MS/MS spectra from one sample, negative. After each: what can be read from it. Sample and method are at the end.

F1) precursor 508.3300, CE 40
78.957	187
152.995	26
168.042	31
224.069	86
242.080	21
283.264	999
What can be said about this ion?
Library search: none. Ranked ion formulas (unconfirmed): C28H46NO7- (score 0.09, explains 67%). The spectrum may be mixed. tR 106 s.

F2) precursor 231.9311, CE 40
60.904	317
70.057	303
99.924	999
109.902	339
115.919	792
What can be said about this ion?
Reads as inorganic or metal-containing ion. Confidence 0.65. tR 321 s.

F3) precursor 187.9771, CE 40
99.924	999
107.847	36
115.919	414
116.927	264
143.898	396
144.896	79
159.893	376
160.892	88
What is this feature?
Reads as inorganic or metal-containing ion. Confidence 0.80. tR 322 s.

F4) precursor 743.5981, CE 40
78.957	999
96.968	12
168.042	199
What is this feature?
Tentative composition C43H84O7P-. Some main peaks are unassigned, so the spectrum may be mixed. tR 696 s.

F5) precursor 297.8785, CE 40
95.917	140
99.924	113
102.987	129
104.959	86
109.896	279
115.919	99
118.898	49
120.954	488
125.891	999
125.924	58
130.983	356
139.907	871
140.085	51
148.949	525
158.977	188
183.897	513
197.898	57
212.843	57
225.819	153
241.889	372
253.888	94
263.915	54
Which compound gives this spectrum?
Reads as inorganic or metal-containing ion. Confidence 0.80. tR 55 s.

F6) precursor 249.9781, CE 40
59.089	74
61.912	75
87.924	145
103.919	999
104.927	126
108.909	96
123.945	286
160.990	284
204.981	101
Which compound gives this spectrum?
Reads as inorganic or metal-containing ion. Confidence 0.80. tR 586 s.

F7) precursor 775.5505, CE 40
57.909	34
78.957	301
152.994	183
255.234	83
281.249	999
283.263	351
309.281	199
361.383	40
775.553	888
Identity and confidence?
Likely the lipid PE O-40:7 (C45H78NO7P, [M-H]-). The selected precursor is its M+1 isotope peak. Confidence 0.87. tR 583 s.

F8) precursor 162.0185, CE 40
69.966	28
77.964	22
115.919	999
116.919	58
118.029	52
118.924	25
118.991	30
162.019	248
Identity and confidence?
Reads as inorganic or metal-containing ion. Confidence 0.80. tR 1 s.

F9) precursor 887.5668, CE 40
69.967	71
78.957	676
84.957	35
96.968	96
152.995	126	C3H6O5P-
241.013	177
283.264	368	C18H35O2-
305.248	228	C20H33O2-
312.291	42
419.261	56
553.454	47
859.809	58
887.567	999	C47H84O13P- precursor
What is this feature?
Composition C47H84O13P-; not identified further. Likely class: Glycerophospholipids. Confidence 0.99. tR 458 s.

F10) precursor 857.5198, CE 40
70.006	84
73.080	89
78.958	733
152.995	256	C3H6O5P-
223.002	130	C6H8O7P-
241.013	287
279.233	700	C18H31O2-
760.597	102
857.517	999	C45H78O13P- precursor
Which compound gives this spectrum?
Composition C45H78O13P-; not identified further. Likely class: Glycerophospholipids. Confidence 0.99. tR 272 s.

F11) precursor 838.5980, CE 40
78.957	286
90.965	93
225.850	105
288.151	101	C21H20O-•
303.233	999	C20H31O2-
342.835	100
487.359	107
492.351	185
496.491	114
542.602	100
545.169	118
656.575	136
778.577	893	C45H81NO7P- (C2H4O2 lost)
Best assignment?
Likely the lipid PC O-38:5 (C46H84NO7P, [M+HCOO]-). Confidence 0.79. tR 630 s.

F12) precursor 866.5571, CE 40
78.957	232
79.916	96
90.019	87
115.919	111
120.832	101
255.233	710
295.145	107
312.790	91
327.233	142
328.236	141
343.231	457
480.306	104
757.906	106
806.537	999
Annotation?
Composition C47H81NO11P-; not identified further. tR 208 s.

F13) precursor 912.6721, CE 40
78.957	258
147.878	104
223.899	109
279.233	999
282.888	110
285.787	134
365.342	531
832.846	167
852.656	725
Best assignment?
Lipid PC 42:3 (C50H94NO8P, [M+HCOO]-); chains and positions are not fixed. tR 824 s.

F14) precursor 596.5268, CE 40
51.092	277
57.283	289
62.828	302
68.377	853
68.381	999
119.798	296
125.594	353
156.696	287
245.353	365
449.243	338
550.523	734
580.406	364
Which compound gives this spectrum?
Tentative composition C36H70NO5-. Some main peaks are unassigned, so the spectrum may be mixed. tR 644 s.

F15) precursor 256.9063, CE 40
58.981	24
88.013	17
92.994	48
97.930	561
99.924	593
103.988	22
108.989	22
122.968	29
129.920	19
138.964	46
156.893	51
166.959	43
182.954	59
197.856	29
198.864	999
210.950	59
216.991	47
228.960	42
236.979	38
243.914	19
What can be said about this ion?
Reads as inorganic or metal-containing ion. Confidence 0.80. tR 47 s.

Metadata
Species: Mus musculus
Acquired on: Thermo Q Exactive Plus Orbitrap
Preparation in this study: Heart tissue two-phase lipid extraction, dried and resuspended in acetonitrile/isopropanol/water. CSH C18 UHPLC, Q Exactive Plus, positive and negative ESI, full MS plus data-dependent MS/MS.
Method: negative ion mode, reversed phase C18
Time: 3 days post-surgery
Genotype: Fgf21 floxed control (wild type)
Material: heart
Treatment: sham surgery (control)
Title: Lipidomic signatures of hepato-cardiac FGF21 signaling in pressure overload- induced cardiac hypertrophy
